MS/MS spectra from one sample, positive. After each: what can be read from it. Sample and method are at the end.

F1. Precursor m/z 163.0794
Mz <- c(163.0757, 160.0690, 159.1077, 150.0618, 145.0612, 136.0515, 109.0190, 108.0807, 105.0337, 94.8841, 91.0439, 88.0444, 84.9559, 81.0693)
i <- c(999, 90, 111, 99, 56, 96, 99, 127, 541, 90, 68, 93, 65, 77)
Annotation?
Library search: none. No confident formula. Elutes at 2.8 min.

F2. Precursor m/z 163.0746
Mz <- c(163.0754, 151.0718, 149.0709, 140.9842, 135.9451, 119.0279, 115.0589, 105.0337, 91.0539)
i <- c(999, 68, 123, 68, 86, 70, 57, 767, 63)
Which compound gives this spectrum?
Ion formula probably C10H11O2+. This scan alone may not settle the call. Elutes at 2.9 min.
Annotated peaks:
  91.0539 C7H7+ loss of C3H4O2
  105.0337 C7H5O+ loss of C3H6O
  163.0754 C10H11O2+ precursor
Structure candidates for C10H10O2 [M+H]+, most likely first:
  Allyl benzoate, C=CCOC(=O)c1ccccc1, p=0.30
  Benzoylacetone, CC(=O)CC(=O)c1ccccc1, p=0.11
  not listed, p=0.59

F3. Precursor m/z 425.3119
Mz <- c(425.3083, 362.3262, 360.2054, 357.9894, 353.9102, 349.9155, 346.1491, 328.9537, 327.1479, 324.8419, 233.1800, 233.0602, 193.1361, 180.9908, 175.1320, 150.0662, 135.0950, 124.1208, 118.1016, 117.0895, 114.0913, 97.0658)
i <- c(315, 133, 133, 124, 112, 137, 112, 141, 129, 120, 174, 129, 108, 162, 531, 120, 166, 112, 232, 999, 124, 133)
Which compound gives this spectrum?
Ion formula probably C21H45O8+. Elutes at 3.9 min.

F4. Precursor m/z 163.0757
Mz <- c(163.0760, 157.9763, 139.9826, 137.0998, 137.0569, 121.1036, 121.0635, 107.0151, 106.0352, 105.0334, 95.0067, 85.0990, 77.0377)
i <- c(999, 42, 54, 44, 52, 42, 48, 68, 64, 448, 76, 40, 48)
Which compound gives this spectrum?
Ion formula probably C10H11O2+. Elutes at 3.0 min.
Annotated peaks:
  77.0377 C6H5+ loss of C4H6O2
  105.0334 C7H5O+ loss of C3H6O
  163.0760 C10H11O2+ precursor
Structure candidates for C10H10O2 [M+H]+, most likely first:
  1-(7-methoxycyclohepta-1,3,4,6-tetraen-1-yl)ethanone, COC1=CC=C=CC=C1C(C)=O, p=0.32
  Benzoylacetone, CC(=O)CC(=O)c1ccccc1, p=0.08
  Allyl benzoate, C=CCOC(=O)c1ccccc1, p=0.03
  not listed, p=0.57

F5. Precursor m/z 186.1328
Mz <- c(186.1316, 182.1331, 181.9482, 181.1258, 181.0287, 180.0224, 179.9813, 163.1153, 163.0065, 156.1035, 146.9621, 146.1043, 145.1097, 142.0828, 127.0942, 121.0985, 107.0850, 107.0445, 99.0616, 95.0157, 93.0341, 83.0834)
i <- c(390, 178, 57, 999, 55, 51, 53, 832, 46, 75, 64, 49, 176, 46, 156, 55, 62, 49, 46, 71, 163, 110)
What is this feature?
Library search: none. No confident formula. Elutes at 3.4 min.

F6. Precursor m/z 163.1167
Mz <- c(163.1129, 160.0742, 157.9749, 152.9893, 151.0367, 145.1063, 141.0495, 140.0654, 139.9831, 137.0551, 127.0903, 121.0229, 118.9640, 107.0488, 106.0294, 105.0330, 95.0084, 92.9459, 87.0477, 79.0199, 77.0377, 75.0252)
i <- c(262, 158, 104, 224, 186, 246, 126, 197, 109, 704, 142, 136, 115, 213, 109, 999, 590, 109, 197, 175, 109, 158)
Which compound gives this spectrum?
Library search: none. No confident formula. Mass differences fit H2O to 145.1063. Elutes at 3.5 min.

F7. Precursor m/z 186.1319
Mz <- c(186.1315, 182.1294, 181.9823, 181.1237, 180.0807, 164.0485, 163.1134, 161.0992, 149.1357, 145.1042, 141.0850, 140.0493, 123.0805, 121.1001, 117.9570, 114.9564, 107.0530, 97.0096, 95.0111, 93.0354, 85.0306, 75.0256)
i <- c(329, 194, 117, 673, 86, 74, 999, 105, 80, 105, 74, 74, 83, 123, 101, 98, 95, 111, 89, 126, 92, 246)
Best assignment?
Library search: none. No confident formula. Elutes at 3.2 min.

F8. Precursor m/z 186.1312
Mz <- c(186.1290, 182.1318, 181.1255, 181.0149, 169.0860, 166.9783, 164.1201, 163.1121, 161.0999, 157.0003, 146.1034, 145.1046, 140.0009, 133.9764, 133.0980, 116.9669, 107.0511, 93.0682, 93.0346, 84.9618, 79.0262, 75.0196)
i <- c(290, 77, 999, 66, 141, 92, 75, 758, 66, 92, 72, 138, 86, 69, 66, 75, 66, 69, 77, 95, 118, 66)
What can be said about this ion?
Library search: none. No confident formula. Elutes at 3.0 min.

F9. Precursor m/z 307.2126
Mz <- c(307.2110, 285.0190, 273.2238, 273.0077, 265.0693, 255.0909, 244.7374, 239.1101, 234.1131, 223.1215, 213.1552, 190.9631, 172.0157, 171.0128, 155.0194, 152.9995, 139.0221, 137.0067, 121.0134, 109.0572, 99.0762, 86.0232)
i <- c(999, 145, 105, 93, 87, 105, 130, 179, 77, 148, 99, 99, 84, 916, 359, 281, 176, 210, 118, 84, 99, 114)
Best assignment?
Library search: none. No confident formula. Mass differences fit H2S to 273.2238. Fragments with one fitting formula: 86.0232 C3H4NO2+. Elutes at 3.6 min.

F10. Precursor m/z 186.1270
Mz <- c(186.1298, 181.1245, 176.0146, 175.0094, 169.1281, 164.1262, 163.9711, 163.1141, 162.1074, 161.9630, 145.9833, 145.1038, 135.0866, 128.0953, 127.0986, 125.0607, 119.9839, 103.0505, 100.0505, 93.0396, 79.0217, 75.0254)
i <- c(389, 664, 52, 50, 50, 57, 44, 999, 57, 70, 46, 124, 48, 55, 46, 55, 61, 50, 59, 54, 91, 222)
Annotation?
Ion formula probably C13H16N+. Some main peaks are unassigned, so the spectrum may be mixed. Elutes at 3.2 min.

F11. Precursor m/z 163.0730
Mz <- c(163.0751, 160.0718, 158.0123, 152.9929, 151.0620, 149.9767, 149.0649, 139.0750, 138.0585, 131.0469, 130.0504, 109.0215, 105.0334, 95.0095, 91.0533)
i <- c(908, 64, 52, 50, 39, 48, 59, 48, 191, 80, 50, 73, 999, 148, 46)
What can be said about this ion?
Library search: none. No confident formula. Mass differences fit C5H8 to 95.0095. Fragments with one fitting formula: 130.0504 C5H8NO3+. Elutes at 3.4 min.

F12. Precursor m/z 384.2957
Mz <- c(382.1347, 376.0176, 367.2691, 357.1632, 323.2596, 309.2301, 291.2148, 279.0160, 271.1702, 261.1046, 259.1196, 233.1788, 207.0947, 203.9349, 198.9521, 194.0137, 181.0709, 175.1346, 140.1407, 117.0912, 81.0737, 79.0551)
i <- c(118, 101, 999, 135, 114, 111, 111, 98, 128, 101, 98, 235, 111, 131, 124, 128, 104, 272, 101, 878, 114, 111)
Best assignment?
Ion formula probably C18H42NO7+. Elutes at 3.5 min.
Annotated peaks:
  79.0551 C6H7+
  117.0912 C6H13O2+
  175.1346 C12H17N+•
  181.0709 C6H13O6+
  291.2148 C15H31O5+ loss of C3H11NO2
  367.2691 C18H39O7+ loss of NH3
Structure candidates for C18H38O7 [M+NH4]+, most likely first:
  OCCCOCCCOCCCOCCCOCCCOCCCO, p=0.20
  not listed, p=0.80

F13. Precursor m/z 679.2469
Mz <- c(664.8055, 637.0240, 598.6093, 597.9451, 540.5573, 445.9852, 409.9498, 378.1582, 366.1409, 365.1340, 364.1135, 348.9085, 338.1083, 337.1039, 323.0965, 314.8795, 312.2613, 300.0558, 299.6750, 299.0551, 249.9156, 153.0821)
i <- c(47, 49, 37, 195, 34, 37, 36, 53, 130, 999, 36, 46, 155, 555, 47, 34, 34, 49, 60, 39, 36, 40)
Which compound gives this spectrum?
Ion formula probably C35H35N8O5S+. This scan alone may not settle the call. Elutes at 3.8 min.
Annotated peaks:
  323.0965 C17H15N4OS+
Structure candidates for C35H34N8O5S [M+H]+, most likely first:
  [C-]#[N+]C(=Cc1cc2c(s1)-c1ccc(N(C)CCOC(=O)NCc3ccc(COc4nc(N)nc5nc[nH]c45)cc3)cc1C2(C)C)C(=O)OC, p=0.19
  COC(=O)C(C#N)=Cc1cc2c(s1)-c1ccc(N(C)CCOC(=O)NCc3ccc(COc4nc(N)nc5nc[nH]c45)cc3)cc1C2(C)C, p=0.11
  not listed, p=0.70

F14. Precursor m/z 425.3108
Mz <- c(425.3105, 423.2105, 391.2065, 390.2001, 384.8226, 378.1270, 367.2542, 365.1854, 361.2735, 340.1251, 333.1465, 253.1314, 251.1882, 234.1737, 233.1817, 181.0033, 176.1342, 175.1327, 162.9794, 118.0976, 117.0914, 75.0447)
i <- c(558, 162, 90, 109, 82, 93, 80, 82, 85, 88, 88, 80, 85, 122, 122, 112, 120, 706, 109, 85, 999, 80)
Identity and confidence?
Likely PPG (7), CC(O)COC(C)COC(C)COC(C)COC(C)COC(C)COC(C)CO (C21H44O8, [M+H]+). Class: Organooxygen compounds. Elutes at 3.9 min.
Annotated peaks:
  75.0447 C3H7O2+
  117.0914 C6H13O2+
  175.1327 C9H19O3+
  425.3105 C21H45O8+ precursor
Structure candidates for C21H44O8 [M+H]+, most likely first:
  PPG (7), CC(O)COC(C)COC(C)COC(C)COC(C)COC(C)COC(C)CO, p=0.85
  not listed, p=0.15

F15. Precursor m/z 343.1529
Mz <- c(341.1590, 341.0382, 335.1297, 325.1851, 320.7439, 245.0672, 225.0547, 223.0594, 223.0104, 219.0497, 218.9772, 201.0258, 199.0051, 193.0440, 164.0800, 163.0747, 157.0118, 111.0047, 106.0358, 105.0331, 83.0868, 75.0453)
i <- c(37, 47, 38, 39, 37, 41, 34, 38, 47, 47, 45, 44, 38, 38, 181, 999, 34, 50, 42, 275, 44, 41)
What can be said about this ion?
[M+H]+ of C20H22O5; a weak lead is Di(propylene glycol) dibenzoate, CC(COCC(C)OC(=O)c1ccccc1)OC(=O)c1ccccc1 or something close to it. This scan alone may not settle the call. Elutes at 2.9 min.
Annotated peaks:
  105.0331 C7H5O+
  163.0747 C10H11O2+
Structure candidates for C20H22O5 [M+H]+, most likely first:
  Di(propylene glycol) dibenzoate, CC(COCC(C)OC(=O)c1ccccc1)OC(=O)c1ccccc1, p=0.42
  2-(2-benzoyloxypropoxy)propyl benzoate, CC(COC(=O)c1ccccc1)OCC(C)OC(=O)c1ccccc1, p=0.07
  3-(3-benzoyloxypropoxy)propyl benzoate, O=C(OCCCOCCCOC(=O)c1ccccc1)c1ccccc1, p=0.06
  not listed, p=0.45

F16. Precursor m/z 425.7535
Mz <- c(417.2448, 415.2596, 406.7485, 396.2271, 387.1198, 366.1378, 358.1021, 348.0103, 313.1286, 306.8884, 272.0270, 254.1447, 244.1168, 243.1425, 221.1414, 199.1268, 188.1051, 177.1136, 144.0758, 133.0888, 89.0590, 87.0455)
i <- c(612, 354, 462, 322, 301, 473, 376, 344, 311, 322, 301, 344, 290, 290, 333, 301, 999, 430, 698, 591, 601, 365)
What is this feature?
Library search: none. No confident formula. Fragments with one fitting formula: 144.0758 C5H10N3O2+, 89.0590 C4H9O2+. Often a marker: 89.0590 (polyethylene glycol unit); isomers are possible. Elutes at 3.0 min.

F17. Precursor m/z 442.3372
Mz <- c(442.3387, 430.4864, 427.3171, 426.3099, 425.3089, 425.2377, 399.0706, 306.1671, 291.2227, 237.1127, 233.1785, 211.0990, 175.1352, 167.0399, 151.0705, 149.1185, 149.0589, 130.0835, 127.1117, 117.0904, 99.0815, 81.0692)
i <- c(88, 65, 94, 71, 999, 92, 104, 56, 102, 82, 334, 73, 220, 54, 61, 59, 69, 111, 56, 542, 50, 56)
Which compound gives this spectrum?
Ion formula probably C21H48NO8+. Elutes at 3.9 min.
Annotated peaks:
  81.0692 C6H9+
  117.0904 C6H13O2+
  127.1117 C8H15O+
  149.0589 C9H9O2+
  175.1352 C12H17N+•
  233.1785 C15H23NO+•
  425.3089 C21H45O8+ loss of NH3
  442.3387 C21H48NO8+ precursor

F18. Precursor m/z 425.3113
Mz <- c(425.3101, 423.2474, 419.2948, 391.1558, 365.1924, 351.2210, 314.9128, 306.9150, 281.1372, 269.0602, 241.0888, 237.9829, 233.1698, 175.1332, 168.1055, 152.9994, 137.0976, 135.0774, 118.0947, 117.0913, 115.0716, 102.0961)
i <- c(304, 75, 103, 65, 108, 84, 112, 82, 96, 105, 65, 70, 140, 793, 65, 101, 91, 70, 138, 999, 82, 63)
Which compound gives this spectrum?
Likely PPG (7), CC(O)COC(C)COC(C)COC(C)COC(C)COC(C)COC(C)CO (C21H44O8, [M+H]+). Elutes at 3.9 min.
Annotated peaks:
  117.0913 C6H13O2+
  175.1332 C9H19O3+
  425.3101 C21H45O8+ precursor
Structure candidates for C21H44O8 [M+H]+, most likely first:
  PPG (7), CC(O)COC(C)COC(C)COC(C)COC(C)COC(C)COC(C)CO, p=0.84
  not listed, p=0.16

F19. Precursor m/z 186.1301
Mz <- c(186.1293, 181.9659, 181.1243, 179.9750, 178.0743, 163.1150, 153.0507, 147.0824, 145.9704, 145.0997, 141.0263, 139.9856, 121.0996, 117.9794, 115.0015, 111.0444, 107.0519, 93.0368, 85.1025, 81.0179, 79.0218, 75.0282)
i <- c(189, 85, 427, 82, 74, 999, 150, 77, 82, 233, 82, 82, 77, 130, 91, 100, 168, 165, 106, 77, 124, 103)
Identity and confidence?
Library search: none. No confident formula. Elutes at 3.1 min.

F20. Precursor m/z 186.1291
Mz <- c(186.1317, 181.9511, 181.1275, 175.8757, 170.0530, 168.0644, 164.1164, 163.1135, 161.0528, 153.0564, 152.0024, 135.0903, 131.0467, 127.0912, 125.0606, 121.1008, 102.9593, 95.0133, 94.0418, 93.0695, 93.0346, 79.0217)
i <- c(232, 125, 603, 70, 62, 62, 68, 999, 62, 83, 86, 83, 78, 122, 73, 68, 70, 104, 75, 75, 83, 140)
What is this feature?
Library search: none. No confident formula. Fragments with one fitting formula: 93.0695 C7H9+. Elutes at 3.1 min.

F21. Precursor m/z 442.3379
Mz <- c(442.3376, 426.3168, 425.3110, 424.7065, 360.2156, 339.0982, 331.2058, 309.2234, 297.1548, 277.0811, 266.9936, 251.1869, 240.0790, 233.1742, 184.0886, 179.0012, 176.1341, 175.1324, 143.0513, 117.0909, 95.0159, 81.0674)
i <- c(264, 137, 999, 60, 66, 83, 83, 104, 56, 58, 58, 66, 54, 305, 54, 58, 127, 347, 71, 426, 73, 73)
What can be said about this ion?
Ion formula probably C21H48NO8+. Another ion of the same compound would help confirm this. Elutes at 3.9 min.
Annotated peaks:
  117.0909 C6H13O2+
  175.1324 C9H19O3+
  233.1742 C12H25O4+
  425.3110 C21H45O8+ loss of NH3
  442.3376 C21H48NO8+ precursor

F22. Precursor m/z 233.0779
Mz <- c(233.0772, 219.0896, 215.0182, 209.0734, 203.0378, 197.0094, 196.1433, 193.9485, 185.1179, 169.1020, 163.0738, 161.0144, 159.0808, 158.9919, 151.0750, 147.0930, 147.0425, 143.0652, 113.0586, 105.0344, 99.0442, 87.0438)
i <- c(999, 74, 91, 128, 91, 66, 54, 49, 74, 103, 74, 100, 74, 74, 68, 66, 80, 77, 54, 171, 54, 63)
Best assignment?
Ion formula probably C11H14NaO4+. Another ion of the same compound would help confirm this. Elutes at 3.0 min.

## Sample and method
Instrument: maXis
Sample: run type: blank
Title: Danone fermentation study
